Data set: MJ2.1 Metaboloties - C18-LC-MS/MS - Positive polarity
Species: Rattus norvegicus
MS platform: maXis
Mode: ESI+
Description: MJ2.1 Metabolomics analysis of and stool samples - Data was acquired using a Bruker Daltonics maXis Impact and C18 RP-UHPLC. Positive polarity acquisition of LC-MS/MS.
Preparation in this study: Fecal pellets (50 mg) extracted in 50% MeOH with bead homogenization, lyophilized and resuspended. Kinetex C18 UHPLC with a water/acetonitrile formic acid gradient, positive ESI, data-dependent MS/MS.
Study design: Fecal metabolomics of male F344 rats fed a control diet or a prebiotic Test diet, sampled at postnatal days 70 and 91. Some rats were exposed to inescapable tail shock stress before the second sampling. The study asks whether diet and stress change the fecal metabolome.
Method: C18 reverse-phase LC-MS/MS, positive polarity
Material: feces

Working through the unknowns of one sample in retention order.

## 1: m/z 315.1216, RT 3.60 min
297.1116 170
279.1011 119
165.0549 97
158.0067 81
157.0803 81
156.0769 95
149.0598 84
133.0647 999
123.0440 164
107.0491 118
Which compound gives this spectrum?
[M+H]+ of C18H18O5; a weak lead is 6-Hydroxyenterolactone, O=C1OCC(Cc2cccc(O)c2)C1Cc1cc(O)ccc1O or something close to it.
Annotated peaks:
m/z 297.1116 C18H17O4+
m/z 279.1011 C18H15O3+
m/z 165.0549 C9H9O3+
m/z 149.0598 C9H9O2+
m/z 133.0647 C9H9O+
m/z 123.0440 C7H7O2+
m/z 107.0491 C7H7O+
Candidates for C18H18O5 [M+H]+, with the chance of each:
5-Hydroxyenterolactone, O=C1OCC(Cc2cccc(O)c2)C1Cc1cc(O)cc(O)c1 26%
4'-Hydroxyenterolactone, O=C1OCC(Cc2ccc(O)c(O)c2)C1Cc1cccc(O)c1 10%
4-Hydroxyenterolactone, O=C1OCC(Cc2cccc(O)c2)C1Cc1ccc(O)c(O)c1 8%
6'-Hydroxyenterolactone, O=C1OCC(Cc2cc(O)ccc2O)C1Cc1cccc(O)c1 4%
6-Hydroxyenterolactone, O=C1OCC(Cc2cccc(O)c2)C1Cc1cc(O)ccc1O 4%
something else 48%

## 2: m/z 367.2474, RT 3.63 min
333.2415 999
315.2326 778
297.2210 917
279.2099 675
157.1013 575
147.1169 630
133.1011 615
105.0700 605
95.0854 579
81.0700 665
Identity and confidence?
Likely formula C21H34O5 ([M+H]+, ion C21H35O5+).
Annotated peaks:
m/z 157.1013 C12H13+
m/z 147.1169 C11H15+
m/z 133.1011 C10H13+
m/z 105.0700 C8H9+
m/z 95.0854 C7H11+
m/z 81.0700 C6H9+

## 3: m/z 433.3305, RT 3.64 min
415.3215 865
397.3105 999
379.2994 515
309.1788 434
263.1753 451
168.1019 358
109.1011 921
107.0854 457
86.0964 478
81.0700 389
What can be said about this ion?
Losses from the precursor: 2 H2O to 397.3105, 3 H2O to 379.2994. By mass alone: 109.1011 C8H13+, 107.0854 C8H11+, 86.0964 C5H12N+, 81.0700 C6H9+.

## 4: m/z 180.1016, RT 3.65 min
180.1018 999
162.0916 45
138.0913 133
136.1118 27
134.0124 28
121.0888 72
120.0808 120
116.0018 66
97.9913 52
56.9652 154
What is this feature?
The ion is C10H14NO2+.
Annotated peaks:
m/z 180.1018 precursor
m/z 162.0916 C10H12NO+
m/z 138.0913 C8H12NO+
m/z 136.1118 C9H14N+
m/z 121.0888 C8H11N+•
m/z 120.0808 C8H10N+

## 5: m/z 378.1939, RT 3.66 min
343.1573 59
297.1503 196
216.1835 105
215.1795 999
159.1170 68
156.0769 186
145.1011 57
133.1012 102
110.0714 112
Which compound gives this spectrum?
Candidate ion formulas, none certain: C20H29ClN3O2+ (score 0.20, explains 87%). By mass alone: 159.1170 C12H15+, 156.0769 C6H10N3O2+, 145.1011 C11H13+, 133.1012 C10H13+, 110.0714 C5H8N3+.

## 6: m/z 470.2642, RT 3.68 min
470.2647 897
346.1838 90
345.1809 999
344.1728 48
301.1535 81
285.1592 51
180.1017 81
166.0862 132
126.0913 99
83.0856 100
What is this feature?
Ion formula probably C26H36N3O5+. May be an in-source fragment.
Annotated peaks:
m/z 470.2647 precursor
m/z 345.1809 C19H25N2O4+
m/z 301.1535 C17H21N2O3+
m/z 285.1592 C17H21N2O2+
m/z 180.1017 C10H14NO2+
m/z 166.0862 C9H12NO2+
m/z 126.0913 C7H12NO+
m/z 83.0856 C6H11+

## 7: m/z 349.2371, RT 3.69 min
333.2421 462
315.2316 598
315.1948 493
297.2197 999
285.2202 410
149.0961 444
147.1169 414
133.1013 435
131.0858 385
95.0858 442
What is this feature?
The ion is C21H33O4+.
Annotated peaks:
m/z 315.1948 C20H27O3+
m/z 285.2202 C20H29O+
m/z 149.0961 C10H13O+
m/z 147.1169 C11H15+
m/z 133.1013 C10H13+
m/z 131.0858 C10H11+
m/z 95.0858 C7H11+

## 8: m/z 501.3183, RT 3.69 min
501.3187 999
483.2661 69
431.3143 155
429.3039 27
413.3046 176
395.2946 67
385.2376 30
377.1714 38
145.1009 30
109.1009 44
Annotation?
By mass alone: 145.1009 C11H13+, 109.1009 C8H13+.

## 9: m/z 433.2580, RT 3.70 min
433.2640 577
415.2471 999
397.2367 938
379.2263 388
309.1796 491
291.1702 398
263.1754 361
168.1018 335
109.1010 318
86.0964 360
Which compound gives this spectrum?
Losses from the precursor: H2O to 415.2471, 2 H2O to 397.2367, 3 H2O to 379.2263. By mass alone: 109.1010 C8H13+, 86.0964 C5H12N+.

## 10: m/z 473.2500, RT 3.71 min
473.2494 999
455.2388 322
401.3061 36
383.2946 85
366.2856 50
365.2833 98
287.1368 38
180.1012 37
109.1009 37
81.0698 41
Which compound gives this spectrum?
Likely formula C25H38O7 ([M+Na]+, ion C25H38NaO7+).
Annotated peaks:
m/z 473.2494 precursor
m/z 455.2388 C25H36NaO6+
m/z 109.1009 C8H13+
m/z 81.0698 C6H9+

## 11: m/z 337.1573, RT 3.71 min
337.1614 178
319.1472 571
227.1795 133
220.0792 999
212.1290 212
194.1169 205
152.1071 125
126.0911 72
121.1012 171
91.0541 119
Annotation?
Likely formula C17H24N2O3S ([M+H]+, ion C17H25N2O3S+). A better scan would help confirm this.
Annotated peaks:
m/z 337.1614 precursor
m/z 319.1472 C17H23N2O2S+
m/z 220.0792 C12H14NOS+
m/z 212.1290 C11H18NO3+
m/z 194.1169 C11H16NO2+
m/z 152.1071 C9H14NO+
m/z 126.0911 C7H12NO+
m/z 121.1012 C9H13+
m/z 91.0541 C7H7+

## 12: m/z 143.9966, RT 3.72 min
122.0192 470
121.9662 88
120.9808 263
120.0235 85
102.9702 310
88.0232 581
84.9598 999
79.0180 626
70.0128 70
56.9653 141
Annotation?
By mass alone: 79.0180 C5H3O+.

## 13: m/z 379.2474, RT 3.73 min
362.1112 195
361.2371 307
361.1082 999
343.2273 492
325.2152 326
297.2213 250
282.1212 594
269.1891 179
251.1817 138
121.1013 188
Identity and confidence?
Ion formula probably C22H35O5+.

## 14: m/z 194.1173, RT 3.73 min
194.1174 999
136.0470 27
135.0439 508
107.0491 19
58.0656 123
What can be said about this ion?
[M]+ of C11H16NO2; best candidate, uncertain: (4-carboxyphenyl)methyl-trimethylazanium, C[N+](C)(C)Cc1ccc(C(=O)O)cc1.
Annotated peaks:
m/z 194.1174 precursor
m/z 135.0439 C8H7O2+
m/z 58.0656 C3H8N+
Candidates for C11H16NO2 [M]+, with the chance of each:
(4-carboxyphenyl)methyl-trimethylazanium, C[N+](C)(C)Cc1ccc(C(=O)O)cc1 57%
(3-carboxyphenyl)methyl-trimethylazanium, C[N+](C)(C)Cc1cccc(C(=O)O)c1 6%
something else 37%

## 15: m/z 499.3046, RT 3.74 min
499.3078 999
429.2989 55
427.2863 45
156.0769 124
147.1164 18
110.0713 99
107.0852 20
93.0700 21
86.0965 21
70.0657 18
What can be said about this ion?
By mass alone: 156.0769 C6H10N3O2+, 147.1164 C11H15+, 110.0713 C5H8N3+, 107.0852 C8H11+, 93.0700 C7H9+, 86.0965 C5H12N+, 70.0657 C4H8N+.
